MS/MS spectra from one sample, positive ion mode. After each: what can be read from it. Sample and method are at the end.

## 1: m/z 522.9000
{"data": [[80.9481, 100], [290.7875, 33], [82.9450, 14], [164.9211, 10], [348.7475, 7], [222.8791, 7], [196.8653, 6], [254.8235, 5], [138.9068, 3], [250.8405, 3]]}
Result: Reads as inorganic or metal-containing ion. Confidence 0.80. Retention 36 s.

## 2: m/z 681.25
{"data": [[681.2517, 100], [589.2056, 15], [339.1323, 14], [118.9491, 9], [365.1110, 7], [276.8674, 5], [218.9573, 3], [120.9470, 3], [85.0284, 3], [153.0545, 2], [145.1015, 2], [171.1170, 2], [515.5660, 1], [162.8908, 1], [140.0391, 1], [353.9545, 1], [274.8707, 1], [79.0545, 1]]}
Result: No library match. Formula: undetermined. Small ions: 171.1170 C13H15+, 85.0284 C4H5O2+, 79.0545 C6H7+. Retention 473 s.

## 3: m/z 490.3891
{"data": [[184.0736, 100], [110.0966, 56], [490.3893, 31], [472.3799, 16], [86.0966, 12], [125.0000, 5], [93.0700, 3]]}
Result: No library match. Formula: undetermined. Small ions: 110.0966 C7H12N+, 86.0966 C5H12N+. Retention 536 s.

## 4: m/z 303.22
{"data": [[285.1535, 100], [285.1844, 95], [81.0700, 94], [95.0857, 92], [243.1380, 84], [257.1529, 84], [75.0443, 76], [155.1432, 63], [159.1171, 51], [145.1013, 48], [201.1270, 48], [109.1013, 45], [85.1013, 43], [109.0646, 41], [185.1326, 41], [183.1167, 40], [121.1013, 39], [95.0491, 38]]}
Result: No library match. Formula: undetermined. Small ions: 155.1432 C10H19O+, 109.1013 C8H13+, 95.0857 C7H11+, 95.0491 C6H7O+, 85.1013 C6H13+, 81.0700 C6H9+, 75.0443 C3H7O2+. Retention 546 s.

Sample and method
Source given for the study: environmental samples
Acquired on: Q Exactive
Preparation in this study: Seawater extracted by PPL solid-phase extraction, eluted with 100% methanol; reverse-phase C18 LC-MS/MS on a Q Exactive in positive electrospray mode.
Latitude and longitude as deposited: 34.85 N, 121.46 W
Material: seawater dissolved organic matter
Extract: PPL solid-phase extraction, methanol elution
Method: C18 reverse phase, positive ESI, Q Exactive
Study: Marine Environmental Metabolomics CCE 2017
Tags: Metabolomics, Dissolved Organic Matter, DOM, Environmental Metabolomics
